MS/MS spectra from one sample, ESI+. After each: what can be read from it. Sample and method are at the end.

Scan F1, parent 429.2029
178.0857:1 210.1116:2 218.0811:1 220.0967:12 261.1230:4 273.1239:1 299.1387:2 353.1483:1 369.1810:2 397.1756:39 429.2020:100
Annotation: [M+H]+ of C23H28N2O6; probably Carapanaubine, COC(=O)C1=COC(C)C2CN3CCC4(C(=O)Nc5cc(OC)c(OC)cc54)C3CC12 or a near isomer. Class: Indoles and derivatives. Confidence 0.80. Observed at 4.8 min.
Peaks: 429.2020: precursor; 397.1756: C22H25N2O5+ (CH4O lost); 369.1810: C21H25N2O4+ (C2H4O2 lost); 299.1387: C17H19N2O3+; 261.1230: C14H17N2O3+; 220.0967: C12H14NO3+
Chance of each structure for C23H28N2O6 [M+H]+: Carapanaubine, COC(=O)C1=COC(C)C2CN3CCC4(C(=O)Nc5cc(OC)c(OC)cc54)C3CC12, p=0.35; Isomajdine, COC(=O)C1=COC(C)C2CN3CCC4(C(=O)Nc5c4ccc(OC)c5OC)C3CC12, p=0.25; other, p=0.40

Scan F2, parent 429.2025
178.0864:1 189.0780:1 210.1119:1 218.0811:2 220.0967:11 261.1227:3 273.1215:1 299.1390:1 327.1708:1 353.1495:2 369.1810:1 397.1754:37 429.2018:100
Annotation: [M+H]+ of C23H28N2O6; probably Carapanaubine, COC(=O)C1=COC(C)C2CN3CCC4(C(=O)Nc5cc(OC)c(OC)cc54)C3CC12 or a near isomer. Class: Indoles and derivatives. Confidence 0.80. Observed at 4.8 min.
Peaks: 429.2018: precursor; 397.1754: C22H25N2O5+ (CH4O lost); 353.1495: C20H21N2O4+ (C3H8O2 lost); 261.1227: C14H17N2O3+; 220.0967: C12H14NO3+; 218.0811: C12H12NO3+
Chance of each structure for C23H28N2O6 [M+H]+: Carapanaubine, COC(=O)C1=COC(C)C2CN3CCC4(C(=O)Nc5cc(OC)c(OC)cc54)C3CC12, p=0.35; Isomajdine, COC(=O)C1=COC(C)C2CN3CCC4(C(=O)Nc5c4ccc(OC)c5OC)C3CC12, p=0.25; other, p=0.40

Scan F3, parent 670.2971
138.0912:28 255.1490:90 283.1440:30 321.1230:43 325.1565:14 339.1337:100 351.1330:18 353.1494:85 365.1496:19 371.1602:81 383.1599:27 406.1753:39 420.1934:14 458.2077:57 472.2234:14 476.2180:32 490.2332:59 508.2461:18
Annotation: Candidate ion formulas, none certain: C34H44N3O11+ 0.18. Losses from the precursor: C6H12O6 to 490.2332. Fragments with one fitting formula: 138.0912 C8H12NO+. Observed at 4.8 min.

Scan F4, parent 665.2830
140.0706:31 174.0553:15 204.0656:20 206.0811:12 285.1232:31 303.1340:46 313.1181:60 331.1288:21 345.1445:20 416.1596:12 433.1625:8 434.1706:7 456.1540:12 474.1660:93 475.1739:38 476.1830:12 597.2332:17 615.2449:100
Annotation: Best ion formula, uncertain: C34H41N4O10+. Confidence 0.56. Observed at 4.9 min.
Peaks: 615.2449: C33H35N4O8+ (CH6O2 lost); 597.2332: C33H33N4O7+ (CH8O3 lost); 476.1830: C26H26N3O6+; 475.1739: C26H25N3O6+•; 474.1660: C26H24N3O6+; 456.1540: C23H24N2O8+•; 434.1706: C24H24N3O5+; 345.1445: C18H21N2O5+; 331.1288: C17H19N2O5+; 313.1181: C17H17N2O4+; 303.1340: C16H19N2O4+; 285.1232: C16H17N2O3+; 206.0811: C11H12NO3+; 204.0656: C11H10NO3+; 174.0553: C10H8NO2+; 140.0706: C7H10NO2+

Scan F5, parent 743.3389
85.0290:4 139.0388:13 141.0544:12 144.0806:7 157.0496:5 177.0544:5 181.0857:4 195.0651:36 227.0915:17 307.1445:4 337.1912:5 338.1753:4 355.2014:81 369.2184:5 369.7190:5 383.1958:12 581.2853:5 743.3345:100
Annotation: Candidate ion formulas, none certain: C38H51N2O13+ 0.26. Fragments with one fitting formula: 157.0496 C7H9O4+, 144.0806 C10H10N+, 141.0544 C7H9O3+, 139.0388 C7H7O3+. Observed at 4.9 min.

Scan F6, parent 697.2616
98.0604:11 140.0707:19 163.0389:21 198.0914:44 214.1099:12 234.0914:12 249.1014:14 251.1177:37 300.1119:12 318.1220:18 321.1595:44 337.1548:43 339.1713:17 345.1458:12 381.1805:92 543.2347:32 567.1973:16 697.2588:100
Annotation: Best ion formula, uncertain: C35H41N2O13+. Confidence 0.63. Observed at 4.9 min.
Peaks: 697.2588: precursor; 567.1973: C29H31N2O10+; 543.2347: C28H35N2O9+; 381.1805: C22H25N2O4+; 345.1458: C18H21N2O5+; 339.1713: C20H23N2O3+; 337.1548: C20H21N2O3+; 321.1595: C20H21N2O2+; 318.1220: C16H18N2O5+•; 251.1177: C16H15N2O+; 234.0914: C16H12NO+; 214.1099: C13H14N2O+•; 198.0914: C13H12NO+; 163.0389: C9H7O3+; 140.0707: C7H10NO2+; 98.0604: C5H8NO+

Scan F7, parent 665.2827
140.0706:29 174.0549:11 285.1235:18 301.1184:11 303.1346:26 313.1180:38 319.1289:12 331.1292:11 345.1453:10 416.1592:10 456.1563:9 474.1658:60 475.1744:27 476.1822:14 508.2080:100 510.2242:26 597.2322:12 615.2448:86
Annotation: Best ion formula, uncertain: C34H41N4O10+. Confidence 0.56. Observed at 4.9 min.
Peaks: 615.2448: C33H35N4O8+ (CH6O2 lost); 597.2322: C30H35N3O10+•; 510.2242: C27H32N3O7+; 508.2080: C27H30N3O7+; 476.1822: C26H26N3O6+; 474.1658: C26H24N3O6+; 456.1563: C26H22N3O5+; 345.1453: C18H21N2O5+; 331.1292: C17H19N2O5+; 319.1289: C16H19N2O5+; 313.1180: C17H17N2O4+; 303.1346: C16H19N2O4+; 301.1184: C16H17N2O4+; 285.1235: C16H17N2O3+; 174.0549: C10H8NO2+; 140.0706: C7H10NO2+

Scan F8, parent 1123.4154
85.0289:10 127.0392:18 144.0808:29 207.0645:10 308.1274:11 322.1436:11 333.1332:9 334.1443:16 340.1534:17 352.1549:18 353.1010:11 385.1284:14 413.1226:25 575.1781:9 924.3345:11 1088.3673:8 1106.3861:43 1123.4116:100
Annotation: Fragments with one fitting formula: 144.0808 C10H10N+, 127.0392 C6H7O3+, 85.0289 C4H5O2+. Observed at 4.9 min.

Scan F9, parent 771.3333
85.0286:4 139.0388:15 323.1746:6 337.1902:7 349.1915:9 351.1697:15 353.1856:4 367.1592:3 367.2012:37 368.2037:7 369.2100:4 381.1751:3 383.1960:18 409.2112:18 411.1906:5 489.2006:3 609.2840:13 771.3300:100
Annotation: Fragments with one fitting formula: 139.0388 C7H7O3+, 85.0286 C4H5O2+. Observed at 4.9 min.

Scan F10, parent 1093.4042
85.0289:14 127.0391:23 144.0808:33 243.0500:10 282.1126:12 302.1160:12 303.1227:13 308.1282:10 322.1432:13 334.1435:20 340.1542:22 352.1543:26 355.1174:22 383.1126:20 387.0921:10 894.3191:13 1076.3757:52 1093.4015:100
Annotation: Losses from the precursor: NH3 to 1076.3757. Fragments with one fitting formula: 144.0808 C10H10N+, 127.0391 C6H7O3+, 85.0289 C4H5O2+. Observed at 5.0 min.

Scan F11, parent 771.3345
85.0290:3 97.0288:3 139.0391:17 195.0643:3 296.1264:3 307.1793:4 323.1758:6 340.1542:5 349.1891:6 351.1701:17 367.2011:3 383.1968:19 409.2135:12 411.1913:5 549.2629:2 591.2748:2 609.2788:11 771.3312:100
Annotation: Fragments with one fitting formula: 139.0391 C7H7O3+, 97.0288 C5H5O2+. Observed at 5.0 min.

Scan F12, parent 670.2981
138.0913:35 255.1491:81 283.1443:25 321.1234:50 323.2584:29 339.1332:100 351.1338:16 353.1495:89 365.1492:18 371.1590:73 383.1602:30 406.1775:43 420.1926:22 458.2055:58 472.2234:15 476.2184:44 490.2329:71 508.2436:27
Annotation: Fragments with one fitting formula: 138.0913 C8H12NO+. Observed at 5.0 min.

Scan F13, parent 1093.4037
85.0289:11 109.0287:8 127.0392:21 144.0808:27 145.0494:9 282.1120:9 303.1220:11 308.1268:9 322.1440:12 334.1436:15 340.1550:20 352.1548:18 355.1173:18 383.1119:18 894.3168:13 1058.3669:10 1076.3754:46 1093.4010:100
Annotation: Losses from the precursor: NH3 to 1076.3754, H2O + NH3 to 1058.3669. Fragments with one fitting formula: 145.0494 C6H9O4+, 144.0808 C10H10N+, 127.0392 C6H7O3+, 109.0287 C6H5O2+, 85.0289 C4H5O2+. Observed at 5.0 min.

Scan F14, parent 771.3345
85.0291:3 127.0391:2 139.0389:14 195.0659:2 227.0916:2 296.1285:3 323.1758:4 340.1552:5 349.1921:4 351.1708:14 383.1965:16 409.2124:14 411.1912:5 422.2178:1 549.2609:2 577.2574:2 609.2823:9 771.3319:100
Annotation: Best ion formula, uncertain: C39H51N2O14+. Confidence 0.59. Observed at 5.0 min.
Peaks: 771.3319: precursor; 609.2823: C33H41N2O9+; 577.2574: C37H37O6+; 549.2609: C31H37N2O7+; 422.2178: C22H32NO7+; 411.1912: C23H27N2O5+; 409.2124: C24H29N2O4+; 383.1965: C22H27N2O4+; 351.1708: C21H23N2O3+; 349.1921: C22H25N2O2+; 340.1552: C20H22NO4+; 323.1758: C20H23N2O2+; 296.1285: C18H18NO3+; 227.0916: C11H15O5+; 195.0659: C10H11O4+; 139.0389: C7H7O3+; 127.0391: C6H7O3+; 85.0291: C4H5O2+

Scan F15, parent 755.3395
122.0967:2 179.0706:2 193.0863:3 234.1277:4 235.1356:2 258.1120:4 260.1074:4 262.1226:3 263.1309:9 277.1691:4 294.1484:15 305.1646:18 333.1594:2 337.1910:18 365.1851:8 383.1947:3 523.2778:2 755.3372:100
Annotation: Fragments with one fitting formula: 122.0967 C8H12N+. Observed at 5.0 min.

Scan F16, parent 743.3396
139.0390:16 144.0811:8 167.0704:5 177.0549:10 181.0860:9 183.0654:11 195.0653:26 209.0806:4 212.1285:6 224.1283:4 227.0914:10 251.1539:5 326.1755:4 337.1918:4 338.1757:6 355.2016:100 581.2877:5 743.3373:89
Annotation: Candidate ion formulas, none certain: C38H51N2O13+ 0.18. Fragments with one fitting formula: 167.0704 C9H11O3+, 144.0811 C10H10N+, 139.0390 C7H7O3+. Observed at 5.0 min.

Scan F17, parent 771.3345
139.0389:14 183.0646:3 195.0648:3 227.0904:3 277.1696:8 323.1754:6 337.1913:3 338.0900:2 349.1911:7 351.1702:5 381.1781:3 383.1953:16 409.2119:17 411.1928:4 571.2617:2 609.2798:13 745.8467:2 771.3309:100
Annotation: Best ion formula, uncertain: C39H51N2O14+. Confidence 0.59. Observed at 5.0 min.
Peaks: 771.3309: precursor; 609.2798: C33H41N2O9+; 571.2617: C27H41NO12+•; 411.1928: C23H27N2O5+; 409.2119: C24H29N2O4+; 383.1953: C19H29NO7+•; 381.1781: C19H27NO7+•; 351.1702: C21H23N2O3+; 349.1911: C22H25N2O2+; 338.0900: C18H14N2O5+•; 337.1913: C21H25N2O2+; 323.1754: C20H23N2O2+; 277.1696: C19H21N2+; 195.0648: C10H11O4+; 183.0646: C9H11O4+; 139.0389: C7H7O3+

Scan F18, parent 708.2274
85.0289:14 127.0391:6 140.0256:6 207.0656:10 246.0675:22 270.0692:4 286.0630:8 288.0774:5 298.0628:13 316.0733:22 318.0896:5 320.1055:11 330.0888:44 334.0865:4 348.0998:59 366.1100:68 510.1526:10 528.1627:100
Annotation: Losses from the precursor: C6H12O6 to 528.1627. Fragments with one fitting formula: 127.0391 C6H7O3+, 85.0289 C4H5O2+. Observed at 5.0 min.

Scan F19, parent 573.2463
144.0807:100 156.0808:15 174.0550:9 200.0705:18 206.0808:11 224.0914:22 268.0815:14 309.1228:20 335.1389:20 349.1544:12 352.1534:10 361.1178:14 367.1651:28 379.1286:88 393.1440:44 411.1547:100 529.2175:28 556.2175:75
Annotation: Candidate ion formulas, none certain: C29H37N2O10+ 0.12. Fragments with one fitting formula: 156.0808 C11H10N+, 144.0807 C10H10N+. Observed at 5.0 min.

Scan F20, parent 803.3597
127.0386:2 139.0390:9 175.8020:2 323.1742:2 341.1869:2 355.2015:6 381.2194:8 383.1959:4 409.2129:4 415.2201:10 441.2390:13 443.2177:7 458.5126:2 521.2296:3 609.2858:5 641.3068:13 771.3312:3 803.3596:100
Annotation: Losses from the precursor: C6H10O5 to 641.3068. Fragments with one fitting formula: 139.0390 C7H7O3+, 127.0386 C6H7O3+. Observed at 5.0 min.

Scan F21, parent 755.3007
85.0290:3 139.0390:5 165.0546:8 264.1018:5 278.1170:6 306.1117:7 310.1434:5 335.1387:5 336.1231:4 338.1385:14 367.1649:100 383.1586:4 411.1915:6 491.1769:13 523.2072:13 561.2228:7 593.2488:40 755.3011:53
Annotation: Best ion formula, uncertain: C38H47N2O14+. Confidence 0.68. Observed at 5.0 min.
Peaks: 755.3011: precursor; 593.2488: C32H37N2O9+; 561.2228: C31H33N2O8+; 523.2072: C28H31N2O8+; 491.1769: C21H31O13+; 411.1915: C23H27N2O5+; 367.1649: C21H23N2O4+; 338.1385: C20H20NO4+; 335.1387: C20H19N2O3+; 310.1434: C19H20NO3+; 278.1170: C18H16NO2+; 264.1018: C17H14NO2+; 165.0546: C9H9O3+; 139.0390: C7H7O3+

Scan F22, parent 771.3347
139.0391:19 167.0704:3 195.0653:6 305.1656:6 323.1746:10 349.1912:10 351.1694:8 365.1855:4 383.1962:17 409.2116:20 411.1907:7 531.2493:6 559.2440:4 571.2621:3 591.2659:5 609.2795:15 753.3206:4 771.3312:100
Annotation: Best ion formula, uncertain: C39H51N2O14+. Confidence 0.59. Observed at 5.1 min.
Peaks: 771.3312: precursor; 609.2795: C33H41N2O9+; 591.2659: C27H43O14+; 571.2621: C27H41NO12+•; 559.2440: C32H35N2O7+; 531.2493: C31H35N2O6+; 411.1907: C23H27N2O5+; 409.2116: C24H29N2O4+; 383.1962: C22H27N2O4+; 365.1855: C22H25N2O3+; 349.1912: C22H25N2O2+; 305.1656: C20H21N2O+; 195.0653: C10H11O4+; 167.0704: C9H11O3+; 139.0391: C7H7O3+

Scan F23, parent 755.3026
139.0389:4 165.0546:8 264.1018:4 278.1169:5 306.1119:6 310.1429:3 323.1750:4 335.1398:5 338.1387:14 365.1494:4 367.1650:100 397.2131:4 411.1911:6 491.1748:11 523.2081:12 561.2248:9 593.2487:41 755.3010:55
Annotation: Best ion formula, uncertain: C38H47N2O14+. Confidence 0.68. Observed at 5.1 min.
Peaks: 755.3010: precursor; 593.2487: C32H37N2O9+; 561.2248: C31H33N2O8+; 523.2081: C28H31N2O8+; 411.1911: C23H27N2O5+; 367.1650: C21H23N2O4+; 338.1387: C20H20NO4+; 335.1398: C20H19N2O3+; 306.1119: C19H16NO3+; 278.1169: C18H16NO2+; 264.1018: C17H14NO2+; 165.0546: C9H9O3+

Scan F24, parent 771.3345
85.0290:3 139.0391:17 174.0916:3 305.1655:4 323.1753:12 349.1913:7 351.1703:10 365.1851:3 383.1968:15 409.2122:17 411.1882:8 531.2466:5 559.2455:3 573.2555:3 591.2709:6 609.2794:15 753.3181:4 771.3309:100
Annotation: Best ion formula, uncertain: C39H51N2O14+. Confidence 0.59. Observed at 5.1 min.
Peaks: 771.3309: precursor; 609.2794: C30H43NO12+•; 591.2709: C33H39N2O8+; 573.2555: C27H41O13+; 559.2455: C32H35N2O7+; 531.2466: C28H37NO9+•; 411.1882: C20H29NO8+•; 409.2122: C24H29N2O4+; 383.1968: C22H27N2O4+; 351.1703: C21H23N2O3+; 349.1913: C22H25N2O2+; 323.1753: C20H23N2O2+; 305.1655: C20H21N2O+; 174.0916: C11H12NO+; 139.0391: C7H7O3+; 85.0290: C4H5O2+

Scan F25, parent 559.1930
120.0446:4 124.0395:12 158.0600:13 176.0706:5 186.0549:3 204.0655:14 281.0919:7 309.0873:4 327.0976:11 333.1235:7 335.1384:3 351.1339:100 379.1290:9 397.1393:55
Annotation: Ion C27H31N2O11+, likely [M+H]+ of C27H30N2O11; structure open. Confidence 0.85. Observed at 5.1 min.
Peaks: 397.1393: C21H21N2O6+; 379.1290: C21H19N2O5+; 351.1339: C20H19N2O4+; 333.1235: C20H17N2O3+; 327.0976: C17H15N2O5+; 309.0873: C17H13N2O4+; 281.0919: C16H13N2O3+; 204.0655: C11H10NO3+; 176.0706: C10H10NO2+; 158.0600: C10H8NO+; 124.0395: C6H6NO2+; 120.0446: C7H6NO+
Chance of each structure for C27H30N2O11 [M+H]+: C=CC1C(OC2OC(CO)C(O)C(O)C2O)OC=C2C(=O)N3C(C(=O)O)CC4(C(=O)Nc5ccccc54)C3CC21, p=0.46; other, p=0.54

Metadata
Sample origin: Hedera canariensis
Acquired on: Orbitrap Fusion
Material: leaf
Setting: botanical garden, adult live plants
Data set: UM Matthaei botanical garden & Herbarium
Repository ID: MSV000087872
